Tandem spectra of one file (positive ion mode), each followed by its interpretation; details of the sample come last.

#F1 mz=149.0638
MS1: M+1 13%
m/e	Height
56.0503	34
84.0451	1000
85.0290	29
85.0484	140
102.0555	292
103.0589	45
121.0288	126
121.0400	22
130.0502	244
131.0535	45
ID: Likely glutamic acid, NC(CCC(=O)O)C(=O)O (C5H9NO4, [M+H]+). Class: Carboxylic acids and derivatives. What was isolated is the M+1 isotope of that ion. (p = 0.87). RT = 542 s Collision energy 35.

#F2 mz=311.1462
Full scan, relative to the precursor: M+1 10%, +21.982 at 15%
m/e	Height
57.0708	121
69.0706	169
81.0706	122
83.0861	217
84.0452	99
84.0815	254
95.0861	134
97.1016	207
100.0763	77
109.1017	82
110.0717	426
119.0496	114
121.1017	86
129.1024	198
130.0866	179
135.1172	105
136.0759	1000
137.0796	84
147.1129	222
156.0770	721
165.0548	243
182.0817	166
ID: Likely histidine, NC(Cc1c[nH]cn1)C(=O)O (C6H9N3O2, [2M+H]+). Another ion of the same compound would help confirm this. (p = 0.72). RT = 543 s Collision energy 35.
Peak assignments: 57.0708 = C4H9+ | 69.0706 = C5H9+ | 81.0706 = C6H9+ | 83.0861 = C6H11+ | 84.0452 = C4H6NO+ | 84.0815 = C5H10N+ | 95.0861 = C7H11+ | 97.1016 = C7H13+ | 100.0763 = C5H10NO+ | 109.1017 = C8H13+ | 110.0717 = C5H8N3+ histidine immonium | 119.0496 = C8H7O+ | 129.1024 = C6H13N2O+ | 130.0866 = C6H12NO2+ | 136.0759 = C8H10NO+ | 147.1129 = C6H15N2O2+ | 156.0770 = C6H10N3O2+ | 182.0817 = C9H12NO3+

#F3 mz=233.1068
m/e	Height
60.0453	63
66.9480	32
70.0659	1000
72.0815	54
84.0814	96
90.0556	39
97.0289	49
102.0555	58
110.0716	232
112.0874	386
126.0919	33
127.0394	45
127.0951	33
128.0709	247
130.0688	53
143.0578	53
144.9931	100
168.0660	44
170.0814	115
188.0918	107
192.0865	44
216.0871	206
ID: Small ions: 128.0709 C6H10NO2+, 112.0874 C5H10N3+, 110.0716 C5H8N3+, 102.0555 C4H8NO2+, 84.0814 C5H10N+, 72.0815 C4H10N+, 70.0659 C4H8N+. Often a marker: 110.0716 (histidine immonium), 70.0659 (proline immonium); isomers are possible. Formula candidates: C8H17N4O2S+ 0.38. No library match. RT = 544 s Collision energy 35.

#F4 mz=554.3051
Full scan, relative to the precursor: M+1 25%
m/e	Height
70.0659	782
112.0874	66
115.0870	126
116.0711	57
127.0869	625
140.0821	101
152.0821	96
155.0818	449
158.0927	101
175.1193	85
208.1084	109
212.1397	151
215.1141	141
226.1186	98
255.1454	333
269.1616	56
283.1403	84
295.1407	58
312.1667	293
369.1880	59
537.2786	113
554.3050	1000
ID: [M+H]+ of C23H39N9O7; a weak lead is CC(NC(=O)C1CCCN1C(=O)CN)C(=O)NCC(=O)N1CCCC1C(=O)NC(CCCN=C(N)N)C(=O)O or something close to it. Class: Polypeptides. (p = 0.51). RT = 544 s Collision energy 35.
Possible structures for C23H39N9O7 [M+H]+ (probability): CC(NC(=O)C1CCCN1C(=O)CN)C(=O)NCC(=O)N1CCCC1C(=O)NC(CCCN=C(N)N)C(=O)O: 0.15 | other: 0.85
Peak assignments: 70.0659 = C4H8N+ | 112.0874 = C5H10N3+ | 115.0870 = C5H11N2O+ | 116.0711 = C5H10NO2+ | 127.0869 = C6H11N2O+ | 140.0821 = C6H10N3O+ | 152.0821 = C7H10N3O+ | 155.0818 = C7H11N2O2+ | 158.0927 = C6H12N3O2+ | 175.1193 = C6H15N4O2+ | 208.1084 = C10H14N3O2+ | 212.1397 = C10H18N3O2+ | 215.1141 = C8H15N4O3+ | 226.1186 = C10H16N3O3+ | 269.1616 = C12H21N4O3+ | 295.1407 = C13H19N4O4+ | 312.1667 = C11H20N8O3+• | 537.2786 = C23H37N8O7+ (NH3 lost) | 554.3050 = C23H40N9O7+ (precursor)

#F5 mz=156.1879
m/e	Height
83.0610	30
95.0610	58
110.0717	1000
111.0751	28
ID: Formula: undetermined. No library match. The spectrum may be mixed. RT = 545 s Collision energy 35.

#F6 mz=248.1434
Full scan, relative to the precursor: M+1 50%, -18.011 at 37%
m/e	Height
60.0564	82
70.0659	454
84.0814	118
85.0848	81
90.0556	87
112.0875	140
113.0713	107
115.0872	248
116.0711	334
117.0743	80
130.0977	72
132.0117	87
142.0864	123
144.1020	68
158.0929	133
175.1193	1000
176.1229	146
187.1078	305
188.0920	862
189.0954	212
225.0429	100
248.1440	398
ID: Best ion formula, uncertain: C9H19N4O4+. What was isolated is the M+1 isotope of that ion. (p = 0.75). RT = 545 s Collision energy 35.

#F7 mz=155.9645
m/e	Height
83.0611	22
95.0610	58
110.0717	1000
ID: Formula: undetermined. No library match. The spectrum may be mixed. RT = 545 s Collision energy 35.

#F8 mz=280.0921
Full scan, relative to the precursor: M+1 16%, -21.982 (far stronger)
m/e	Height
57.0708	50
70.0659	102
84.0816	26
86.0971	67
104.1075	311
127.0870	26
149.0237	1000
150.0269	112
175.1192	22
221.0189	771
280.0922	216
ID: Likely Glycero-3-phosphocholine, C[N+](C)(C)CCOP(=O)([O-])OCC(O)CO (C8H20NO6P, [M+Na]+). Class: Glycerophospholipids. (p = 0.90). RT = 548 s Collision energy 35.
Possible structures for C8H20NO6P [M+Na]+ (probability): Glycero-3-phosphocholine, C[N+](C)(C)CCOP(=O)([O-])OCC(O)CO: 0.90 | beta-glycerylphosphocholine, C[N+](C)(C)CCOP(=O)([O-])OC(CO)CO: 0.04 | other: 0.06
Peak assignments: 57.0708 = C4H9+ | 70.0659 = C4H8N+ | 86.0971 = C5H12N+ | 104.1075 = C5H14NO+ choline | 221.0189 = C5H11NaO6P+ from *CCOP(=O)([O-])OCC(O)CO | 280.0922 = C8H20NNaO6P+ (precursor)

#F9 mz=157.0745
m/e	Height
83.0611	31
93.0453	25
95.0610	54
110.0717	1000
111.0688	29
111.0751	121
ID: Small ions: 110.0717 C5H8N3+, 95.0610 C5H7N2+. Often a marker: 110.0717 (histidine immonium); isomers are possible. Formula: undetermined. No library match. The spectrum may be mixed. RT = 549 s Collision energy 35.

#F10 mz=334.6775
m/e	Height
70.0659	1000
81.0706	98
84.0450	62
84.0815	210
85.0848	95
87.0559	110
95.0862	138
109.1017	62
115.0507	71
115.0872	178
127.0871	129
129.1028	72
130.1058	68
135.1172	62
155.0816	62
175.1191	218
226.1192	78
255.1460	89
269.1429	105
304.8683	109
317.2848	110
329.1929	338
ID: Small ions: 129.1028 C6H13N2O+, 127.0871 C6H11N2O+, 115.0872 C5H11N2O+, 115.0507 C4H7N2O2+, 109.1017 C8H13+, 95.0862 C7H11+, 87.0559 C3H7N2O+, 84.0815 C5H10N+, 84.0450 C4H6NO+, 81.0706 C6H9+, 70.0659 C4H8N+. Often a marker: 84.0815 (lysine or pipecolate immonium), 70.0659 (proline immonium); isomers are possible. Formula: undetermined. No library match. RT = 549 s Collision energy 35.

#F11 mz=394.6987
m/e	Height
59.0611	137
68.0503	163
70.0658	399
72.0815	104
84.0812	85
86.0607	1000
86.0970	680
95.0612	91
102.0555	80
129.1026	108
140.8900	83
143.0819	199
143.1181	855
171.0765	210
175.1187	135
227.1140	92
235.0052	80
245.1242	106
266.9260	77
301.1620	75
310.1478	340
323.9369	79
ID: Small ions: 171.0765 C7H11N2O3+, 143.1181 C7H15N2O+, 143.0819 C6H11N2O2+, 129.1026 C6H13N2O+, 102.0555 C4H8NO2+, 95.0612 C5H7N2+, 86.0970 C5H12N+, 86.0607 C4H8NO+, 84.0812 C5H10N+, 72.0815 C4H10N+, 70.0658 C4H8N+, 68.0503 C4H6N+, 59.0611 C2H7N2+. Often a marker: 86.0970 (leucine or isoleucine immonium), 70.0658 (proline immonium); isomers are possible. Formula: undetermined. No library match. RT = 550 s Collision energy 35.

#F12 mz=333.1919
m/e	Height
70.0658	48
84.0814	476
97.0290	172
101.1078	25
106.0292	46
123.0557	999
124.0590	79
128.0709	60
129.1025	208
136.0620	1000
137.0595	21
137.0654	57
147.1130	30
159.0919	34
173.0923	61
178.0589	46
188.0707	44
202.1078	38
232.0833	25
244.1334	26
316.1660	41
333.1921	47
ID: Small ions: 173.0923 C7H13N2O3+, 129.1025 C6H13N2O+, 128.0709 C6H10NO2+, 123.0557 C6H7N2O+, 97.0290 C5H5O2+, 84.0814 C5H10N+. Often a marker: 84.0814 (lysine or pipecolate immonium); isomers are possible. Formula: undetermined. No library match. The spectrum may be mixed. RT = 551 s Collision energy 35.

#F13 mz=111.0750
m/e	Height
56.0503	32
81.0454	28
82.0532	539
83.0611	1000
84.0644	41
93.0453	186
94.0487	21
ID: Formula: undetermined. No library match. The spectrum may be mixed. RT = 551 s Collision energy 35.

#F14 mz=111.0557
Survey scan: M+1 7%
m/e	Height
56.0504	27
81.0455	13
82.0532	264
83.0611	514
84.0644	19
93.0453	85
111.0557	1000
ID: Likely Imidazole-4-acetaldehyde, O=CCc1c[nH]cn1 (C5H6N2O, [M+H]+). Class: Azoles. (p = 0.81). RT = 552 s Collision energy 35.
Possible structures for C5H6N2O [M+H]+ (probability): Imidazole-4-acetaldehyde, O=CCc1c[nH]cn1: 0.81 | other: 0.19
Peak assignments: 56.0504 = C3H6N+ (C2HNO lost) | 83.0611 = C4H7N2+ (CO lost) | 93.0453 = C5H5N2+ (H2O lost) | 111.0557 = C5H7N2O+ (precursor)

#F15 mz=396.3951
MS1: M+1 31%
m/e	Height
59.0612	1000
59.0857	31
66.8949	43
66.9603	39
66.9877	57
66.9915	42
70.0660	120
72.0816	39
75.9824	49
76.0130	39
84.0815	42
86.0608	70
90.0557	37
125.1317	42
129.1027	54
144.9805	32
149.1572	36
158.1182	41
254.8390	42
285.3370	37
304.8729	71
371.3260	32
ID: Small ions: 129.1027 C6H13N2O+, 86.0608 C4H8NO+. Formula: undetermined. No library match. RT = 557 s Collision energy 35.

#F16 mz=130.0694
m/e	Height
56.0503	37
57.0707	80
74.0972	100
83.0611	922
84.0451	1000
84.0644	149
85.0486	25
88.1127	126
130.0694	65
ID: The ion is C5H9N2O2+. Class: Carboxylic acids and derivatives. What was isolated is the M+1 isotope of that ion. (p = 0.98) The spectrum may be mixed. RT = 562 s Collision energy 35.

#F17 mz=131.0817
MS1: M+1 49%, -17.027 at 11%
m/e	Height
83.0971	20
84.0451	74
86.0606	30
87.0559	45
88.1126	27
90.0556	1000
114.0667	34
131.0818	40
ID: Small ions: 90.0556 C3H8NO2+, 84.0451 C4H6NO+. Formula: undetermined. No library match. RT = 562 s Collision energy 35.

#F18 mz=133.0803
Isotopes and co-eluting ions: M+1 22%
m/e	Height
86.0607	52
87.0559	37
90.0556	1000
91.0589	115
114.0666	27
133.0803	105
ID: Likely Creatine, CN(CC(=O)O)C(=N)N (C4H9N3O2, [M+H]+). Class: Carboxylic acids and derivatives. What was isolated is the M+1 isotope of that ion. (p = 0.80). RT = 564 s Collision energy 35.

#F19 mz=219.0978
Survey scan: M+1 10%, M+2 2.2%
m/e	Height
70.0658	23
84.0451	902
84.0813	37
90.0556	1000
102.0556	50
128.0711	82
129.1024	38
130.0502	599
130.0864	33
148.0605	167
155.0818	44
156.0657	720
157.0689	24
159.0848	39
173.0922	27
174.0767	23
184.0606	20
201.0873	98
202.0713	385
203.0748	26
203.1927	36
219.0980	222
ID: Likely gamma-glutamyl-beta-alanine, NC(CCC(=O)NCCC(=O)O)C(=O)O (C8H14N2O5, [M+H]+). Class: Carboxylic acids and derivatives. (p = 0.76). RT = 566 s Collision energy 35.
Possible structures for C8H14N2O5 [M+H]+ (probability): gamma-glutamyl-beta-alanine, NC(CCC(=O)NCCC(=O)O)C(=O)O: 0.76 | CC(NC(=O)CCC(N)C(=O)O)C(=O)O: 0.04 | other: 0.20
Peak assignments: 84.0451 = C4H6NO+ | 90.0556 = C3H8NO2+ | 102.0556 = C4H8NO2+ from *CCC(N)C(=O)O | 128.0711 = C6H10NO2+ (C2H5NO3 lost) | 130.0502 = C5H8NO3+ (C3H7NO2 lost) | 148.0605 = C5H10NO4+ (C3H5NO lost) | 155.0818 = C7H11N2O2+ (CH2O2 + H2O lost) | 156.0657 = C7H10NO3+ (CH5NO2 lost) | 201.0873 = C8H13N2O4+ (H2O lost) | 202.0713 = C8H12NO5+ (NH3 lost) | 219.0980 = C8H15N2O5+ (precursor)

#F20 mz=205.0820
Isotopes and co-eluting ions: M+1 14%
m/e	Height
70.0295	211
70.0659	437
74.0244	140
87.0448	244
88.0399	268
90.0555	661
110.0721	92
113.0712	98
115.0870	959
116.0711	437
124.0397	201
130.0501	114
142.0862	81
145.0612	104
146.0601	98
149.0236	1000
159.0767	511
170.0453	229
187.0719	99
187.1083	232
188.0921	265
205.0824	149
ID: Ion C7H13N2O5+, likely [M+H]+ of C7H12N2O5; structure open. (p = 0.97). RT = 566 s Collision energy 35.
Possible structures for C7H12N2O5 [M+H]+ (probability): aspartylalanine, CC(NC(=O)C(N)CC(=O)O)C(=O)O: 0.11 | beta-aspartyl-alanine, CC(NC(=O)CC(N)C(=O)O)C(=O)O: 0.04 | other: 0.85
Peak assignments: 70.0295 = C3H4NO+ | 70.0659 = C4H8N+ | 74.0244 = C2H4NO2+ | 87.0448 = C4H7O2+ | 88.0399 = C3H6NO2+ | 90.0555 = C3H8NO2+ | 113.0712 = C5H9N2O+ (C2H4O4 lost) | 115.0870 = C5H11N2O+ (C2H2O4 lost) | 116.0711 = C5H10NO2+ (C2H3NO3 lost) | 124.0397 = C6H6NO2+ (CH7NO3 lost) | 130.0501 = C5H8NO3+ (C2H5NO2 lost) | 145.0612 = C5H9N2O3+ (C2H4O2 lost) | 159.0767 = C6H11N2O3+ (CH2O2 lost) | 170.0453 = C7H8NO4+ (H2O + NH3 lost) | 187.0719 = C7H11N2O4+ (H2O lost) | 205.0824 = C7H13N2O5+ (precursor)

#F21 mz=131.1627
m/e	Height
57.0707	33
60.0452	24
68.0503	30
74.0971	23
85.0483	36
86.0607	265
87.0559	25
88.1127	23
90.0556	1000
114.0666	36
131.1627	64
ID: Best ion formula, uncertain: C8H20N+. What was isolated is the M+1 isotope of that ion. The spectrum may be mixed. RT = 569 s Collision energy 35.

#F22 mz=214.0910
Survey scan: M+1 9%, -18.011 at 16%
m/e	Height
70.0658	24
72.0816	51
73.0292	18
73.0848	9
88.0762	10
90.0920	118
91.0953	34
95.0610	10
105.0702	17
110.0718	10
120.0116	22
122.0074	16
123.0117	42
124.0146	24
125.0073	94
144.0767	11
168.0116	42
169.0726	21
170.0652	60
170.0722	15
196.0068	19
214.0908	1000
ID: Small ions: 105.0702 C8H9+, 90.0920 C4H12NO+, 88.0762 C4H10NO+, 73.0292 C3H5O2+, 72.0816 C4H10N+, 70.0658 C4H8N+. Often a marker: 70.0658 (proline immonium); isomers are possible. Formula: undetermined. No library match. RT = 572 s Collision energy 35.

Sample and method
Organism: Bacteroides thetaiotaomicron
Acquired on: Thermo Q-Exactive HF
Study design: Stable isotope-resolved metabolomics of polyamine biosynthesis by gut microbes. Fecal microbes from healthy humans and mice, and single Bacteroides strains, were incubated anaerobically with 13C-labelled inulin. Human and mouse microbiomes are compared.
This injection: time: 24 h; material: microbial cells; method: HILIC-HRMS; treatment: 13C-labelled inulin tracer; strain: ATCC 29148
Dataset: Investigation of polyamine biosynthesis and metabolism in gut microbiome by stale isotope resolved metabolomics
